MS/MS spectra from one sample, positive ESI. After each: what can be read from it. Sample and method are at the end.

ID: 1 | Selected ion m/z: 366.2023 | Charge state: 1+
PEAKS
55.055  8 (C4H7+)
56.050  10 (C3H6N+)
58.065  5 (C3H8N+)
72.081  84 (C4H10N+)
73.040  2
74.060  41 (C3H8NO+)
84.044  7 (C4H6NO+)
101.071  21 (C4H9N2O+)
110.097  4 (C7H12N+)
112.076  2
120.081  23 (C8H10N+)
128.107  25 (C7H14NO+)
129.102  6 (C6H13N2O+)
136.076  8 (C8H10NO+)
138.091  3
155.117  4
166.086  17 (C9H12NO2+)
173.128  100 (C8H17N2O2+)
201.123  56 (C9H17N2O3+)
207.113  3
235.107  3
267.134  9 (C13H19N2O4+ (loss of C5H9NO))
Result: [M+H]+ of C18H27N3O5; a weak lead is Thr-Val-Phe, CC(C)C(NC(=O)C(N)C(C)O)C(=O)NC(Cc1ccccc1)C(=O)O or something close to it. (p = 0.53). RT 3.8 min.
Structure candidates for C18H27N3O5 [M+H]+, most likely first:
- Val-Thr-Phe, CC(C)C(N)C(=O)NC(C(=O)NC(Cc1ccccc1)C(=O)O)C(C)O, p=26%
- Thr-Val-Phe, CC(C)C(NC(=O)C(N)C(C)O)C(=O)NC(Cc1ccccc1)C(=O)O, p=8%
- none of these, p=66%

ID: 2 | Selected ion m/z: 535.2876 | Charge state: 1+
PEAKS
70.065  6 (C4H8N+)
72.081  32 (C4H10N+)
83.060  6 (C4H7N2+)
84.044  16 (C4H6NO+)
84.081  4
86.096  8 (C5H12N+)
90.055  7 (C3H8NO2+)
101.071  8 (C4H9N2O+)
120.081  100 (C8H10N+)
143.118  8 (C7H15N2O+)
165.102  9 (C9H13N2O+)
171.113  8 (C8H15N2O2+)
191.118  4
200.103  14 (C8H14N3O3+)
201.087  8 (C8H13N2O4+)
218.114  12 (C8H16N3O4+)
276.134  19 (C14H18N3O3+)
318.181  4
335.207  3
348.155  3
365.182  10 (C17H25N4O5+)
446.240  5 (C22H32N5O5+ (loss of C3H7NO2))
Result: Likely formula C25H38N6O7 ([M+H]+, ion C25H39N6O7+). (p = 0.71). RT 3.8 min.

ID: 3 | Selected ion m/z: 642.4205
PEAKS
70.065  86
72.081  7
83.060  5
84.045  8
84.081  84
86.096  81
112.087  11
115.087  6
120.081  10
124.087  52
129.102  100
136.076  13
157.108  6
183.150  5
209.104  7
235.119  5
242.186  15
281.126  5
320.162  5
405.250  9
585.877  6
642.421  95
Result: Low-mass fragments fit 157.108 C6H13N4O+, 136.076 C8H10NO+, 129.102 C6H13N2O+, 124.087 C6H10N3+, 120.081 C8H10N+, 115.087 C5H11N2O+, 112.087 C5H10N3+, 86.096 C5H12N+, 84.081 C5H10N+, 84.045 C4H6NO+, 72.081 C4H10N+, 70.065 C4H8N+. Possible markers: 86.096 (leucine or isoleucine immonium), 84.081 (lysine or pipecolate immonium), 70.065 (proline immonium). Candidate ion formulas, none certain: C33H57N5NaO6+, score 0.10. RT 3.9 min.

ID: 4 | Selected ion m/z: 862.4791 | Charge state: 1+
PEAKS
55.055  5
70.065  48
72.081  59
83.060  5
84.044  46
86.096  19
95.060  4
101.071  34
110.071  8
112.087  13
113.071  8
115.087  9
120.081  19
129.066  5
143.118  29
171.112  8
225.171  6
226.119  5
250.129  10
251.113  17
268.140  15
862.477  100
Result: Low-mass fragments fit 143.118 C7H15N2O+, 129.066 C5H9N2O2+, 120.081 C8H10N+, 115.087 C5H11N2O+, 113.071 C5H9N2O+, 112.087 C5H10N3+, 110.071 C5H8N3+, 101.071 C4H9N2O+, 95.060 C5H7N2+, 86.096 C5H12N+, 84.044 C4H6NO+, 83.060 C4H7N2+, 72.081 C4H10N+, 70.065 C4H8N+, 55.055 C4H7+. Possible markers: 120.081 (phenylalanine immonium), 86.096 (leucine or isoleucine immonium), 84.044 (glutamate or glutamine fragment). RT 3.8 min.

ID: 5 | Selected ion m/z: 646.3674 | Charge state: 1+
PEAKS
70.065  20 (C4H8N+)
74.060  2 (C3H8NO+)
86.096  18 (C5H12N+)
89.071  3 (C3H9N2O+)
95.060  3 (C5H7N2+)
112.087  7 (C5H10N3+)
113.071  4 (C5H9N2O+)
115.087  9 (C5H11N2O+)
141.102  2 (C7H13N2O+)
152.071  3 (C8H10NO2+)
159.092  2 (C10H11N2+)
169.097  5 (C8H13N2O2+)
186.124  2 (C8H16N3O2+)
188.070  9 (C11H10NO2+)
194.092  2 (C9H12N3O2+)
205.097  5 (C11H13N2O2+)
211.119  35 (C9H15N4O2+)
225.171  5 (C11H21N4O+)
228.145  8 (C9H18N5O2+)
306.145  3
460.288  4 (C19H38N7O6+)
646.366  100 (C30H48N9O7+ precursor)
Result: Tentative composition C30H48N9O7+. (p = 0.67). RT 3.9 min.
Structure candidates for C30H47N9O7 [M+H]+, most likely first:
- CCC(C)C(NC(=O)C(C)NC(=O)C(N)CCCNC(=N)N)C(=O)NC(C(=O)NC(Cc1c[nH]c2ccccc12)C(=O)O)C(C)O (in silico), p=11%
- none of these, p=89%

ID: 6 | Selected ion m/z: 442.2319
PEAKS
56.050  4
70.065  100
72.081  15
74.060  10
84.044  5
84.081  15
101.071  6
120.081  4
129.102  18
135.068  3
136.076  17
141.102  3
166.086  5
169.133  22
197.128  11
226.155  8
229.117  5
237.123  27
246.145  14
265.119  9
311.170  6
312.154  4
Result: Low-mass fragments fit 169.133 C9H17N2O+, 136.076 C8H10NO+, 129.102 C6H13N2O+, 101.071 C4H9N2O+, 84.081 C5H10N+, 84.044 C4H6NO+, 74.060 C3H8NO+, 72.081 C4H10N+, 70.065 C4H8N+. Possible markers: 136.076 (tyrosine immonium), 84.081 (lysine or pipecolate immonium), 70.065 (proline immonium). Candidate ion formulas, none certain: C22H33N3NaO5+, score 0.10. RT 3.8 min.

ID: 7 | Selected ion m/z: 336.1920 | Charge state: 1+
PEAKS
55.055  7 (C4H7+)
72.081  100 (C4H10N+)
120.081  31 (C8H10N+)
143.118  29 (C7H15N2O+)
166.086  34 (C9H12NO2+)
171.113  39 (C8H15N2O2+)
237.123  17 (C12H17N2O3+ (loss of C5H9NO))
Result: [M+H]+ of C17H25N3O4; a weak lead is Ala-Val-Phe, CC(N)C(=O)NC(C(=O)NC(Cc1ccccc1)C(=O)O)C(C)C or something close to it. Likely class: Polypeptides. (p = 0.53). RT 3.8 min.
Structure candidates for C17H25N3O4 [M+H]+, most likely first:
- Ala-Val-Phe, CC(N)C(=O)NC(C(=O)NC(Cc1ccccc1)C(=O)O)C(C)C, p=25%
- Val-Ala-Phe, CC(NC(=O)C(N)C(C)C)C(=O)NC(Cc1ccccc1)C(=O)O, p=7%
- none of these, p=68%

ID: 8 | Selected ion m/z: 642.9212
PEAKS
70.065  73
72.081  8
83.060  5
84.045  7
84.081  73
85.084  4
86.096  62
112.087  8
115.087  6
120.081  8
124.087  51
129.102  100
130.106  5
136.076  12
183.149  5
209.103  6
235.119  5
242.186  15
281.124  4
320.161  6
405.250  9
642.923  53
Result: Low-mass fragments fit 136.076 C8H10NO+, 129.102 C6H13N2O+, 124.087 C6H10N3+, 120.081 C8H10N+, 115.087 C5H11N2O+, 112.087 C5H10N3+, 86.096 C5H12N+, 84.081 C5H10N+, 84.045 C4H6NO+, 72.081 C4H10N+, 70.065 C4H8N+. Possible markers: 86.096 (leucine or isoleucine immonium), 84.081 (lysine or pipecolate immonium), 70.065 (proline immonium). RT 3.8 min.

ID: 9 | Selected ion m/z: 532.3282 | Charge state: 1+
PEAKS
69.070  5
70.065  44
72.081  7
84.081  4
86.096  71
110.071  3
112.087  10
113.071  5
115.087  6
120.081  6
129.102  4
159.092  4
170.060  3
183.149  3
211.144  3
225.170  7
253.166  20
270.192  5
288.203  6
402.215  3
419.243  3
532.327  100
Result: Low-mass fragments fit 159.092 C10H11N2+, 129.102 C6H13N2O+, 120.081 C8H10N+, 115.087 C5H11N2O+, 113.071 C5H9N2O+, 112.087 C5H10N3+, 86.096 C5H12N+, 84.081 C5H10N+, 72.081 C4H10N+, 70.065 C4H8N+, 69.070 C5H9+. Possible markers: 86.096 (leucine or isoleucine immonium), 70.065 (proline immonium). Candidate ion formulas, none certain: C31H42N5O3+, score 0.20. RT 3.8 min.

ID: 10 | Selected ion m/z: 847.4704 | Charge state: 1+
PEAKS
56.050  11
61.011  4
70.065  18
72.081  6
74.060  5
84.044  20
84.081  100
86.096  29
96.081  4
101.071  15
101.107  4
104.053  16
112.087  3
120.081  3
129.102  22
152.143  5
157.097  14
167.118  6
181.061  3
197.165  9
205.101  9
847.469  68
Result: Low-mass fragments fit 167.118 C9H15N2O+, 157.097 C7H13N2O2+, 129.102 C6H13N2O+, 101.071 C4H9N2O+, 86.096 C5H12N+, 84.081 C5H10N+, 84.044 C4H6NO+, 72.081 C4H10N+, 70.065 C4H8N+, 56.050 C3H6N+. Possible markers: 86.096 (leucine or isoleucine immonium), 84.081 (lysine or pipecolate immonium), 84.044 (glutamate or glutamine fragment). RT 3.8 min.

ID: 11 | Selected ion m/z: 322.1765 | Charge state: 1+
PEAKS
55.055  4
72.081  85 (C4H10N+)
103.054  2
120.081  55 (C8H10N+)
129.102  100 (C6H13N2O+)
157.097  30 (C7H13N2O2+)
166.086  43 (C9H12NO2+)
Result: [M+H]+ of C16H23N3O4; a weak lead is Val-Gly-Phe, CC(C)C(N)C(=O)NCC(=O)NC(Cc1ccccc1)C(=O)O or something close to it. (p = 0.68). RT 3.9 min.
Structure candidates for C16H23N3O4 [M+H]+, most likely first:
- Val-Gly-Phe, CC(C)C(N)C(=O)NCC(=O)NC(Cc1ccccc1)C(=O)O, p=68%
- none of these, p=32%

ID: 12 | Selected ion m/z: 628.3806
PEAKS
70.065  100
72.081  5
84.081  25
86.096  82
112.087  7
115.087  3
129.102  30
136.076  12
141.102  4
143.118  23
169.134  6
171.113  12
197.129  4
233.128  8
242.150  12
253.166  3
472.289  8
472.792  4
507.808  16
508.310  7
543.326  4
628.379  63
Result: Candidate ion formulas, none certain: C31H54N3O10+, score 0.74. The first would be C31H53N3O10 as [M+H]+. Assuming C31H54N3O10+: fragments: 543.326 C27H47N2O9+, 508.310 C24H46NO10+, 472.289 C24H42NO8+, 242.150 C11H20N3O3+, 233.128 C13H17N2O2+, 197.129 C10H17N2O2+, 171.113 C8H15N2O2+, 169.134 C9H17N2O+, 143.118 C7H15N2O+, 136.076 C8H10NO+, 129.102 C6H13N2O+, 112.087 C5H10N3+, 86.096 C5H12N+, 84.081 C5H10N+, 72.081 C4H10N+, 70.065 C4H8N+. RT 3.8 min.

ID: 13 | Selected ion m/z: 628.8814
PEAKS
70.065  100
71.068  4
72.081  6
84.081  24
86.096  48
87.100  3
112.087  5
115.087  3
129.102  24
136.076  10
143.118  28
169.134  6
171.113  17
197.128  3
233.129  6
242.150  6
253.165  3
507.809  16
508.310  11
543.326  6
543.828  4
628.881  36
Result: Low-mass fragments fit 171.113 C8H15N2O2+, 169.134 C9H17N2O+, 143.118 C7H15N2O+, 136.076 C8H10NO+, 129.102 C6H13N2O+, 112.087 C5H10N3+, 86.096 C5H12N+, 84.081 C5H10N+, 72.081 C4H10N+, 70.065 C4H8N+. Possible markers: 86.096 (leucine or isoleucine immonium), 84.081 (lysine or pipecolate immonium), 70.065 (proline immonium). RT 3.8 min.

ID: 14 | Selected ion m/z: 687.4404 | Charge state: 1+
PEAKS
56.050  2
69.070  7 (C5H9+)
70.065  7 (C4H8N+)
72.081  4 (C4H10N+)
84.044  2
84.081  84 (C5H10N+)
86.096  91 (C5H12N+)
101.107  3
111.092  2
129.102  100 (C6H13N2O+)
143.118  5 (C7H15N2O+)
171.112  4 (C8H15N2O2+)
173.128  7 (C8H17N2O2+)
180.113  6 (C9H14N3O+)
198.124  2
242.186  4
404.249  6
412.292  6
499.324  8 (C23H43N6O6+)
594.398  4 (C29H52N7O6+ (loss of C2H7NO3))
612.407  10 (C29H54N7O7+ (loss of C2H5NO2))
687.439  66 (C31H59N8O9+ precursor)
Result: Tentative composition C31H59N8O9+. (p = 0.67). RT 3.8 min.

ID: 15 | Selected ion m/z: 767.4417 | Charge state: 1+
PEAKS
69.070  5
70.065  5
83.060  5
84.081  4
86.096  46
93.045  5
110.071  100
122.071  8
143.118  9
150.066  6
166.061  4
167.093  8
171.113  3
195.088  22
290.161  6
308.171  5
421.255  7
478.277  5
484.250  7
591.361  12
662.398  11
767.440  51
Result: Low-mass fragments fit 167.093 C7H11N4O+, 143.118 C7H15N2O+, 122.071 C6H8N3+, 110.071 C5H8N3+, 93.045 C5H5N2+, 86.096 C5H12N+, 83.060 C4H7N2+. Possible markers: 110.071 (histidine immonium), 86.096 (leucine or isoleucine immonium). RT 3.8 min.

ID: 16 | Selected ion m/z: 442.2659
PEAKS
56.050  6 (C3H6N+)
70.065  100 (C4H8N+)
72.081  16 (C4H10N+)
74.060  10 (C3H8NO+)
84.044  5 (C4H6NO+)
84.081  17 (C5H10N+)
101.071  7 (C4H9N2O+)
120.081  5 (C8H10N+)
129.102  20 (C6H13N2O+)
136.076  17 (C8H10NO+)
166.086  5 (C9H12NO2+)
169.133  29 (C9H17N2O+)
192.102  4 (C11H14NO2+)
197.129  14 (C10H17N2O2+)
226.155  7 (C11H20N3O2+)
229.118  5 (C10H17N2O4+)
237.123  31 (C12H17N2O3+)
246.145  16 (C10H20N3O4+)
265.118  13 (C13H17N2O4+)
311.171  7 (C14H23N4O4+)
312.156  4
442.266  18 (C20H36N5O6+ precursor)
Result: Likely formula C20H35N5O6 ([M+H]+, ion C20H36N5O6+). (p = 0.81). RT 3.8 min.
Structure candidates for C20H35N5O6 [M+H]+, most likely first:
- CC(C)C(NC(=O)C(CCC(N)=O)NC(=O)C(NC(=O)C1CCCN1)C(C)C)C(=O)O (in silico), p=4%
- CCCC(NC(=O)C(CCC(N)=O)NC(=O)C(NC(=O)C1CCCN1)C(C)C)C(=O)O (in silico), p=3%
- CCCC(NC(=O)C1CCCN1)C(=O)NC(CCC(N)=O)C(=O)NC(C(=O)O)C(C)C (in silico), p=3%
- none of these, p=90%

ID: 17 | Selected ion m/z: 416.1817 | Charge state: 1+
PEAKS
60.045  11 (C2H6NO+)
70.065  11 (C4H8N+)
72.081  7 (C4H10N+)
84.081  5 (C5H10N+)
86.097  8 (C5H12N+)
91.054  16 (C7H7+)
99.044  2
110.071  10 (C5H8N3+)
119.049  11 (C8H7O+)
120.081  33 (C8H10N+)
129.102  3
136.076  100 (C8H10NO+)
166.086  22 (C9H12NO2+)
178.086  12 (C10H12NO2+)
207.113  4
216.123  2
223.108  23 (C11H15N2O3+)
251.102  25 (C12H15N2O4+)
253.118  18 (C12H17N2O4+)
285.135  3
416.180  3 (C21H26N3O6+ precursor)
Result: [M+H]+ of C21H25N3O6; a weak lead is Tyr-Ser-Phe, NC(Cc1ccc(O)cc1)C(=O)NC(CO)C(=O)NC(Cc1ccccc1)C(=O)O or something close to it. (p = 0.70). RT 3.8 min.
Structure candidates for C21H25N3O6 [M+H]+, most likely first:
- Tyr-Ser-Phe, NC(Cc1ccc(O)cc1)C(=O)NC(CO)C(=O)NC(Cc1ccccc1)C(=O)O, p=70%
- none of these, p=30%

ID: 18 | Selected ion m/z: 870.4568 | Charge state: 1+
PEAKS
70.065  100 (C4H8N+)
72.081  6 (C4H10N+)
84.044  11 (C4H6NO+)
84.081  3
86.096  13 (C5H12N+)
101.071  5 (C4H9N2O+)
115.087  17 (C5H11N2O+)
129.066  2
159.113  4
181.097  2
183.149  11 (C10H19N2O+)
198.124  4 (C9H16N3O2+)
209.092  3
211.144  5 (C11H19N2O2+)
226.119  13 (C10H16N3O3+)
280.165  4 (C14H22N3O3+)
298.176  3
355.161  6
516.302  6
733.388  2
751.397  5 (C34H55N8O11+)
870.456  18 (C38H64N9O14+ precursor)
Result: Likely formula C19H30N4O7 ([2M+NH4]+, ion C38H64N9O14+). Another ion of the same compound would help confirm this. (p = 0.73). RT 3.9 min.

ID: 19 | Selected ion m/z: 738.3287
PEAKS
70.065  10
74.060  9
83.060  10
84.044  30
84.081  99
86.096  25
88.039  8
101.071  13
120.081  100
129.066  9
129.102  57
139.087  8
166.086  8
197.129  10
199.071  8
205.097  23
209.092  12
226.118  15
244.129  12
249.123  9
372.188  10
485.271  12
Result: Low-mass fragments fit 139.087 C7H11N2O+, 129.102 C6H13N2O+, 129.066 C5H9N2O2+, 120.081 C8H10N+, 101.071 C4H9N2O+, 88.039 C3H6NO2+, 86.096 C5H12N+, 84.081 C5H10N+, 84.044 C4H6NO+, 83.060 C4H7N2+, 74.060 C3H8NO+, 70.065 C4H8N+. Possible markers: 120.081 (phenylalanine immonium), 86.096 (leucine or isoleucine immonium), 84.081 (lysine or pipecolate immonium). Candidate ion formulas, none certain: C31H52N3O17+, score 0.08. RT 3.8 min.

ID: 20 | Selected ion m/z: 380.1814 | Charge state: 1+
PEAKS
55.054  10 (C4H7+)
72.081  100 (C4H10N+)
88.039  5 (C3H6NO2+)
120.081  34 (C8H10N+)
166.086  25 (C9H12NO2+)
169.097  9 (C8H13N2O2+)
175.087  3
187.108  15 (C8H15N2O3+)
200.070  4 (C12H10NO2+)
215.103  32 (C9H15N2O4+)
235.108  3
246.075  2
281.113  19 (C13H17N2O5+ (loss of C5H9NO))
Result: [M+H]+ of C18H25N3O6; a weak lead is Val-Asp-Phe, CC(C)C(N)C(=O)NC(CC(=O)O)C(=O)NC(Cc1ccccc1)C(=O)O or something close to it. (p = 0.57). RT 3.8 min.
Structure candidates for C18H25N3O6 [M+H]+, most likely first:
- Val-Asp-Phe, CC(C)C(N)C(=O)NC(CC(=O)O)C(=O)NC(Cc1ccccc1)C(=O)O, p=57%
- none of these, p=43%

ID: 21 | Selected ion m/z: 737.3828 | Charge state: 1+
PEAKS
83.060  7 (C4H7N2+)
84.044  24 (C4H6NO+)
84.081  100 (C5H10N+)
86.096  16 (C5H12N+)
101.071  11 (C4H9N2O+)
120.081  16 (C8H10N+)
129.066  7 (C5H9N2O2+)
129.102  57 (C6H13N2O+)
139.087  9 (C7H11N2O+)
177.102  7 (C10H13N2O+)
196.144  9 (C10H18N3O+)
197.128  9 (C10H17N2O2+)
205.097  25 (C11H13N2O2+)
209.092  13 (C10H13N2O3+)
214.155  7 (C10H20N3O2+)
222.123  7 (C11H16N3O2+)
226.118  15 (C10H16N3O3+)
244.129  12 (C10H18N3O4+)
372.187  12
485.271  15
572.303  10 (C24H42N7O9+)
737.381  77 (C33H53N8O11+ precursor)
Result: Likely formula C33H52N8O11 ([M+H]+, ion C33H53N8O11+). This scan alone may not settle the call. (p = 0.91). RT 3.8 min.

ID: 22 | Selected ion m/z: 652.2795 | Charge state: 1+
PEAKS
56.050  16 (C3H6N+)
61.011  7 (C2H5S+)
69.070  7 (C5H9+)
70.065  16 (C4H8N+)
72.081  6 (C4H10N+)
84.081  6 (C5H10N+)
86.096  100 (C5H12N+)
87.055  9 (C3H7N2O+)
104.053  38 (C4H10NS+)
120.081  8 (C8H10N+)
129.102  5 (C6H13N2O+)
143.118  4
161.075  4 (C6H13N2OS+)
189.069  14
201.070  4
203.066  6 (C7H11N2O5+)
220.093  6 (C7H14N3O5+)
246.090  8
302.153  21
351.133  10
433.193  5
652.275  10 (C25H46N7O9S2+ precursor)
Result: Tentative composition C25H46N7O9S2+. (p = 0.58). RT 3.8 min.
Structure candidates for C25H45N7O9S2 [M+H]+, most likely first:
- CCC(C)C(NC(=O)CNC(=O)C(N)CCSC)C(=O)NC(CCSC)C(=O)NC(CO)C(=O)NC(CC(N)=O)C(=O)O (in silico), p=11%
- none of these, p=89%

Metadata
Source: Homo sapiens
Acquired on: Q Exactive
Clinical group: cystic fibrosis
Treatment: after Trikafta
Dataset: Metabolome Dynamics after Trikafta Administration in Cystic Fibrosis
Keywords: Cystic fibrosis, TRIKAFTA
Repository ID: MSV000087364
